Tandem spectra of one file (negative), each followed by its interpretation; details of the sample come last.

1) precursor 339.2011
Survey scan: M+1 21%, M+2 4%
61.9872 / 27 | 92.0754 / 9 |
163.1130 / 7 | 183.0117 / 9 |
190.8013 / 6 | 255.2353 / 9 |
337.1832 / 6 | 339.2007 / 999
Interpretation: Tentative composition C19H31O3S-. RT 707 s. Collision energy 24.

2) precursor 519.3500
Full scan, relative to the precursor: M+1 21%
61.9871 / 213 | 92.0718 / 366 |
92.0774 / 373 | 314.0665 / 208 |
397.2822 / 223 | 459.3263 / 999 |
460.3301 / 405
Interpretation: Mass differences fit C2H4O2 to 459.3263. RT 701 s. Collision energy 24.

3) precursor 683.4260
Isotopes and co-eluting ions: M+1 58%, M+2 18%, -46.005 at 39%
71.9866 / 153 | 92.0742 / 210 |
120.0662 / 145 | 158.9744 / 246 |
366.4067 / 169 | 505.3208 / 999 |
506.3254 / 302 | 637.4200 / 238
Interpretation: Mass differences fit CH2O2 to 637.4200. RT 706 s. Collision energy 24.

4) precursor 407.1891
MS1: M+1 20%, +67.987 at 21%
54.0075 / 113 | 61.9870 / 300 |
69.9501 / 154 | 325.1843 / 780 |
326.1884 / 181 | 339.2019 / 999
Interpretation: Tentative composition C20H32NaO5S-. This ion alone may not settle the call. RT 706 s. Collision energy 24.
Peak formulas, by exact mass: 339.2019 C19H31O3S- (loss of CHNaO2)

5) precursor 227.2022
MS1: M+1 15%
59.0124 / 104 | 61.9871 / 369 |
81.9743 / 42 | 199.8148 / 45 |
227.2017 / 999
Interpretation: Tentative composition C14H27O2-. RT 703 s. Collision energy 24.

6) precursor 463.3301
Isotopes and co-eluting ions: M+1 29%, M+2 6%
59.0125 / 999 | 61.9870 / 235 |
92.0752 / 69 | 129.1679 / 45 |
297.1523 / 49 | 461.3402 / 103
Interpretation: Candidate ion formulas, none certain: C24H47O8- (score 0.09, explains 37%). RT 702 s. Collision energy 24.

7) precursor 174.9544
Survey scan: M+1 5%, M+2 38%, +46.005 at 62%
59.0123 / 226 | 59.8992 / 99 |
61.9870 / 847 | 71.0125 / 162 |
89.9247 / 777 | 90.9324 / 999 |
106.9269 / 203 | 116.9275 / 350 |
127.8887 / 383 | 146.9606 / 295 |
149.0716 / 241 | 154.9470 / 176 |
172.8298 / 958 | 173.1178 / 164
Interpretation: Likely inorganic or metal-containing ion. RT 700 s. Collision energy 24.

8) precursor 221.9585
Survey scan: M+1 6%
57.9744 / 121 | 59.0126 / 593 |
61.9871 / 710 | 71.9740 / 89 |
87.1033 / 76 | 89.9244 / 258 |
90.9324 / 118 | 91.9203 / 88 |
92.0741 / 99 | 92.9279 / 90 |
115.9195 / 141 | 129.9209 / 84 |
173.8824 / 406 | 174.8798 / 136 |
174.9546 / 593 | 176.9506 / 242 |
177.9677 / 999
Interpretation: Likely inorganic or metal-containing ion. RT 702 s. Collision energy 24.

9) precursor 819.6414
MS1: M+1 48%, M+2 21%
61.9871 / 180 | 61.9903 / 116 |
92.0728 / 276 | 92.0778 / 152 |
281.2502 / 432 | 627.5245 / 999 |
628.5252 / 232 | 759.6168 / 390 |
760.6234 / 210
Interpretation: Mass differences fit C2H4O2 to 759.6168. RT 705 s. Collision energy 24.

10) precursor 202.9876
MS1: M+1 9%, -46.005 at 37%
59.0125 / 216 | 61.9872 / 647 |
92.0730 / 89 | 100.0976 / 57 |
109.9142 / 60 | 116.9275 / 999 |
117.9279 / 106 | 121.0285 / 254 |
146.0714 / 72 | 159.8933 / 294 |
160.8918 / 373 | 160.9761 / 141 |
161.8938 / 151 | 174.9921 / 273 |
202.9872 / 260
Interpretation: Mass differences fit CO to 174.9921, C2H2O to 160.9761. RT 706 s. Collision energy 24.

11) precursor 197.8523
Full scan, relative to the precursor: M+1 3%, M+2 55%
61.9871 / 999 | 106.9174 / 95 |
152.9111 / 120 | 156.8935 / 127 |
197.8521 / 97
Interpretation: Likely inorganic or metal-containing ion. RT 704 s. Collision energy 24.

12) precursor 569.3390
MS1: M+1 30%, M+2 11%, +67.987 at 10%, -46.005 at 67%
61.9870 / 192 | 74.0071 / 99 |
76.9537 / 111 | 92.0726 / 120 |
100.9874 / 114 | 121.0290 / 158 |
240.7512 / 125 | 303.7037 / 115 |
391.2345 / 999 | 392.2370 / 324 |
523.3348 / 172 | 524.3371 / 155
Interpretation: Candidate ion formulas, none certain: C36H45N2O4- (score 0.41, explains 74%). Mass differences fit CH2O2 to 523.3348. RT 707 s. Collision energy 24.

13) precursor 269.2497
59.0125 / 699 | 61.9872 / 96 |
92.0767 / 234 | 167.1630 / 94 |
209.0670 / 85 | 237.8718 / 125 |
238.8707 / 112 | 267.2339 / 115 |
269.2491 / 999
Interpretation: The ion is C17H33O2-. The spectrum may be mixed. RT 700 s. Collision energy 24.

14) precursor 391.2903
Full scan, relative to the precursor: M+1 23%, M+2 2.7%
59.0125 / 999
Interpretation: Candidate ion formulas, none certain: C21H43O4S- (score 0.21, explains 79%). RT 706 s. Collision energy 24.

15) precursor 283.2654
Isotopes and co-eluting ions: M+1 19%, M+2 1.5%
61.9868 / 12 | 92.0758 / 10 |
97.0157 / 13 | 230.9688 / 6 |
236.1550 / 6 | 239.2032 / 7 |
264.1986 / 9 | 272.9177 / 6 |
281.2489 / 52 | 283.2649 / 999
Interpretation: The ion is C18H35O2-. May be an in-source fragment. RT 709 s. Collision energy 24.

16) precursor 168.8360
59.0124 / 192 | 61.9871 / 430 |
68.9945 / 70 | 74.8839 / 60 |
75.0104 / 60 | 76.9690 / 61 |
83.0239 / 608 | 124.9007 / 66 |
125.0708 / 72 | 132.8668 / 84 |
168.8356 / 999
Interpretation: No annotation. The spectrum may be mixed. RT 704 s. Collision energy 24.

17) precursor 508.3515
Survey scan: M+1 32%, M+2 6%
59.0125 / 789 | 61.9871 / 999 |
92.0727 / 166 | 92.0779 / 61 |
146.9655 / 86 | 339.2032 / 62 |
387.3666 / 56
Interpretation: Candidate ion formulas, none certain: C25H50NO9- (score 0.49, explains 77%). RT 702 s. Collision energy 24.

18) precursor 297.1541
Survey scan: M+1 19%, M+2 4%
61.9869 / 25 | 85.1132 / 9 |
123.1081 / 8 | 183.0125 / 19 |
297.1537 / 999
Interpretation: The ion is C16H25O3S-. A better scan would help confirm this. RT 702 s. Collision energy 24.

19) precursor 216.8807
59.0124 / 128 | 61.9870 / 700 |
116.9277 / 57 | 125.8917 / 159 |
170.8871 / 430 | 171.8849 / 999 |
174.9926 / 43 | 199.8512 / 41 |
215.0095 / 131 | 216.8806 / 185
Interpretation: Likely inorganic or metal-containing ion. RT 707 s. Collision energy 24.

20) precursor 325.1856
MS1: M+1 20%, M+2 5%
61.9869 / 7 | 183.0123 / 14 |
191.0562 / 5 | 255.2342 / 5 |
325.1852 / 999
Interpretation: Tentative composition C18H29O3S-. A better scan would help confirm this. RT 709 s. Collision energy 24.

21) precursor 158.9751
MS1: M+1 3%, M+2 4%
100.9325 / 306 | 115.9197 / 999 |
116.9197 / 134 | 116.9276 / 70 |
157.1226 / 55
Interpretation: Likely inorganic or metal-containing ion. RT 700 s. Collision energy 24.

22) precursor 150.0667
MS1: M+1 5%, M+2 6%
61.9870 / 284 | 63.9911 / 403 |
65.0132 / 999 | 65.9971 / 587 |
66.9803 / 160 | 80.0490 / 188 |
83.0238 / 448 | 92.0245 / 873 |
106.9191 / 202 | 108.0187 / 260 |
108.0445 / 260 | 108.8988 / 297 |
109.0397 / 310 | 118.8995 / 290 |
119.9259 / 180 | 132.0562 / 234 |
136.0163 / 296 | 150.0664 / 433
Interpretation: Mass differences fit H2O to 132.0562. RT 704 s. Collision energy 24.

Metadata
Species: Homo sapiens
Instrument: Thermo Q Exactive Orbitrap
Strain: K562
Genotype: IFITM3 overexpression
Material: cultured cells
This injection: group: K562 Oe-IFITM3; chromatography: Reversed phase; ACQUITY UPLC HSS T3 (150 x 2.1mm,1.8um)
Study: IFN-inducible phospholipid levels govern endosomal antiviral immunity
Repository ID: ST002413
